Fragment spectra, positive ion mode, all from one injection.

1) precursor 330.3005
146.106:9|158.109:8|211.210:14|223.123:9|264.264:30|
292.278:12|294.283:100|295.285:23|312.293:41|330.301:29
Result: Ion formula probably C19H40NO3+. It comes off at 5.1 min.

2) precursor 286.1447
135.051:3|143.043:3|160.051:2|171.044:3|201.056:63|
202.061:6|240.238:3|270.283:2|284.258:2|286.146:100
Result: The ion is C17H20NO3+. A better scan would help confirm this. It comes off at 5.0 min.
Fragment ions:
  171.044: C11H7O2+
  201.056: C12H9O3+
  286.146: C17H20NO3+ precursor

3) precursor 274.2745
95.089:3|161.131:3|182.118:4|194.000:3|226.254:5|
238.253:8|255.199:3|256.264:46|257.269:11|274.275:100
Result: Likely formula C16H35NO2 ([M+H]+, ion C16H36NO2+). It comes off at 5.1 min.
Fragment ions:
  226.254: C15H32N+
  238.253: C16H32N+
  256.264: C16H34NO+
  274.275: C16H36NO2+ precursor

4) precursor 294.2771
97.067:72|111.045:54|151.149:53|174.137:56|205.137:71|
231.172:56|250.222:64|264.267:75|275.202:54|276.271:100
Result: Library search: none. No formula scored well. Mass differences fit CH2O to 264.267. It comes off at 5.1 min.

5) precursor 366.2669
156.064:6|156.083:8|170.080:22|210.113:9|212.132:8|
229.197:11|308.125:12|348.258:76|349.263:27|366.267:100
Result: Ion formula probably C18H40NO4S+. Class: Organic sulfonic acids and derivatives. It comes off at 5.0 min.
Fragment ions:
  156.083: C8H14NS+
  229.197: C14H29S+
  348.258: C18H38NO3S+
  366.267: C18H40NO4S+ precursor

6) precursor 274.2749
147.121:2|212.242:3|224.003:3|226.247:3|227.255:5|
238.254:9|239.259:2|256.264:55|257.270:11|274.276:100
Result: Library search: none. Candidate ion formulas, none certain: C16H36NO2+ (46% of fragment height). Top candidate: [M+H]+ of C16H35NO2. If C16H36NO2+: fragments: 256.264 C16H34NO+, 238.254 C16H32N+. Mass differences fit H2O to 256.264, 2 H2O to 238.254. It comes off at 5.1 min.

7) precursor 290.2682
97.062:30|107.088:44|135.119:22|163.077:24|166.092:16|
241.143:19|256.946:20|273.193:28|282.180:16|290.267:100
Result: Ion formula probably C16H36NO3+. A better scan would help confirm this. Some main peaks are unassigned, so the spectrum may be mixed. It comes off at 4.8 min.

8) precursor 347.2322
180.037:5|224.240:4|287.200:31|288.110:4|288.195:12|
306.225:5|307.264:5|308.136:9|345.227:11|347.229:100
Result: Ion formula probably C20H31N2O3+. It comes off at 5.0 min.

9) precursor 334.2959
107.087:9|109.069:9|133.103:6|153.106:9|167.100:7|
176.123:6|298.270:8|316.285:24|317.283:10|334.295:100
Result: Ion formula probably C18H40NO4+. A better scan would help confirm this. It comes off at 5.0 min.

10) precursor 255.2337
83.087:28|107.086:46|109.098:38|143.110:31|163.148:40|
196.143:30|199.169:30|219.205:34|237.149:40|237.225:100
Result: Ion formula probably C16H31O2+. A better scan would help confirm this. It comes off at 5.0 min.

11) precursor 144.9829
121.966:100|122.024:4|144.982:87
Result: Ion formula probably C5H2N2NaS+. A better scan would help confirm this. It comes off at 5.0 min.

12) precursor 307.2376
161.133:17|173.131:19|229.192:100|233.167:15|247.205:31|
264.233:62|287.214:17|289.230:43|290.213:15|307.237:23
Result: Ion formula probably C18H31N2O2+. It comes off at 5.0 min.
Fragment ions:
  161.133: C12H17+
  173.131: C13H17+
  229.192: C12H25N2O2+
  247.205: C17H27O+
  264.233: C17H30NO+
  290.213: C18H28NO2+
  307.237: C18H31N2O2+ precursor

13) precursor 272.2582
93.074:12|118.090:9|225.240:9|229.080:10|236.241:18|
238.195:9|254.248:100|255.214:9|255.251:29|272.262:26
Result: Likely formula C16H33NO2 ([M+H]+, ion C16H34NO2+). A better scan would help confirm this. It comes off at 5.0 min.
Fragment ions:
  254.248: C16H32NO+

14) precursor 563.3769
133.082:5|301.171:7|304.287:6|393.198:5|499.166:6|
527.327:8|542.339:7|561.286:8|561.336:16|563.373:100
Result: The ion is C27H56NaO10+. This ion alone may not settle the call. It comes off at 4.8 min.

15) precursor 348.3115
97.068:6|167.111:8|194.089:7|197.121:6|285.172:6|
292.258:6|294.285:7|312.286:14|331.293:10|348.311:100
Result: Ion formula probably C19H42NO4+. This ion alone may not settle the call. It comes off at 5.2 min.

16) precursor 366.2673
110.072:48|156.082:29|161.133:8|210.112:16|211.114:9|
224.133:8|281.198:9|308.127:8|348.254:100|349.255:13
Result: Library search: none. Candidate ion formulas, none certain: C18H40NO4S+ (40% of fragment height). Fragments with one fitting formula: 161.133 C12H17+. It comes off at 5.0 min.

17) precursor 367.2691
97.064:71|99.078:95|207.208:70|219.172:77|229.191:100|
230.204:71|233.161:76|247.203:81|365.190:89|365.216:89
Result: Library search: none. No formula scored well. It comes off at 4.8 min.

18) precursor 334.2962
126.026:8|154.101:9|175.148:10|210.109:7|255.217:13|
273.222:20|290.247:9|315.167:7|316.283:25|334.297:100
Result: Ion formula probably C18H40NO4+. A better scan would help confirm this. It comes off at 5.0 min.

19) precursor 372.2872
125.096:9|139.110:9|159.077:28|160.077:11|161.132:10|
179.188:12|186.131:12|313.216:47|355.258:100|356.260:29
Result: Likely formula C19H37N3O4 ([M+H]+, ion C19H38N3O4+). A better scan would help confirm this. It comes off at 5.2 min.
Fragment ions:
  125.096: C8H13O+
  159.077: C6H11N2O3+
  160.077: C10H10NO+
  161.132: C12H17+
  355.258: C19H35N2O4+

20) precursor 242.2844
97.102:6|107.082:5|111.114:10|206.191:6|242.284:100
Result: Ion formula probably C16H36N+. It comes off at 5.1 min.

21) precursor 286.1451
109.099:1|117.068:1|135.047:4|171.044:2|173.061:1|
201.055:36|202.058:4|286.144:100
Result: The ion is C17H20NO3+. Class: Benzodioxoles. A better scan would help confirm this. It comes off at 5.0 min.
Fragment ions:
  171.044: C11H7O2+
  201.055: C12H9O3+
  286.144: C17H20NO3+ precursor

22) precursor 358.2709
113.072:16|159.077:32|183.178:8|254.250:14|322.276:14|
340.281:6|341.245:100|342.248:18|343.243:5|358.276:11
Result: Ion formula probably C18H36N3O4+. A better scan would help confirm this. It comes off at 4.9 min.
Fragment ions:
  159.077: C6H11N2O3+
  341.245: C18H33N2O4+

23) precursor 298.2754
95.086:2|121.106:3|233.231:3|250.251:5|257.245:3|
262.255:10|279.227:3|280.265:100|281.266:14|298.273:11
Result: A weak lead: SPB 18:2;O2, C18H35NO2, [M+H]+. It comes off at 5.2 min.
Fragment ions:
  250.251: C17H32N+
  262.255: C18H32N+
  280.265: C18H34NO+
  298.273: C18H36NO2+ precursor

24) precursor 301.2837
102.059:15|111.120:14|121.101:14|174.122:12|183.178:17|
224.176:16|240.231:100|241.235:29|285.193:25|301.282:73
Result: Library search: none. No formula scored well. It comes off at 4.8 min.

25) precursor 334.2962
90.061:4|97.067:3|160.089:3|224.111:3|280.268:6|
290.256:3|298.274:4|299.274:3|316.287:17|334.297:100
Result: The ion is C18H40NO4+. A better scan would help confirm this. It comes off at 5.0 min.

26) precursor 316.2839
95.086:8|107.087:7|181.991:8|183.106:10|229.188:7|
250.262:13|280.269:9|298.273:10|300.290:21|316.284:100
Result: Likely formula C18H37NO3 ([M+H]+, ion C18H38NO3+). It comes off at 5.0 min.

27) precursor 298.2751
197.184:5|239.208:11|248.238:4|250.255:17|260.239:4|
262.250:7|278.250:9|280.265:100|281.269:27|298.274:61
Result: A weak lead: SPB 18:2;O2, C18H35NO2, [M+H]+. It comes off at 4.9 min.
Fragment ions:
  248.238: C17H30N+
  262.250: C18H32N+
  280.265: C18H34NO+
  298.274: C18H36NO2+ precursor

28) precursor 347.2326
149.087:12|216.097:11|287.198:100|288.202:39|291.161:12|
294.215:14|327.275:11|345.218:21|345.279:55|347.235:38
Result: Ion formula probably C20H31N2O3+. It comes off at 5.0 min.

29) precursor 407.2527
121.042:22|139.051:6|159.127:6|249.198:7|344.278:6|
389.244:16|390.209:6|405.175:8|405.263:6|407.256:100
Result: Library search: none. No formula scored well. Mass differences fit H2O to 389.244. It comes off at 5.1 min.

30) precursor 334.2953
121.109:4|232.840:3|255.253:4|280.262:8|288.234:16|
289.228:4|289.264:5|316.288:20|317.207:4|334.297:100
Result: Ion formula probably C18H40NO4+. A better scan would help confirm this. It comes off at 4.9 min.

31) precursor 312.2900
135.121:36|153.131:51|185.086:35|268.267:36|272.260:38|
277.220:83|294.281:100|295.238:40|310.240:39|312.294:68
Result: Likely formula C19H37NO2 ([M+H]+, ion C19H38NO2+). It comes off at 5.1 min.

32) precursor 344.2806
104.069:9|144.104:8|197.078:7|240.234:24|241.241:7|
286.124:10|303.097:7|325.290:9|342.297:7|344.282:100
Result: Ion formula probably C19H38NO4+. A better scan would help confirm this. It comes off at 5.1 min.

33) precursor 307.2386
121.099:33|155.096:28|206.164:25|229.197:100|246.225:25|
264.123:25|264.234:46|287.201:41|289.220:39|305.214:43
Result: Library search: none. No formula scored well. Mass differences fit HNCO to 264.234. It comes off at 5.0 min.

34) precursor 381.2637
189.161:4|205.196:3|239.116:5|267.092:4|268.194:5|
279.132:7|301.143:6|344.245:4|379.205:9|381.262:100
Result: Ion formula probably C22H37O5+. A better scan would help confirm this. It comes off at 5.1 min.

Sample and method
Sample origin: Homo sapiens
Instrument: maXis
Preparation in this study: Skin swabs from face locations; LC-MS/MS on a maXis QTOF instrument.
Material: facial skin swab
Time: day 14, 0 hours after use
Treatment: Colgate facial cleanser
Study: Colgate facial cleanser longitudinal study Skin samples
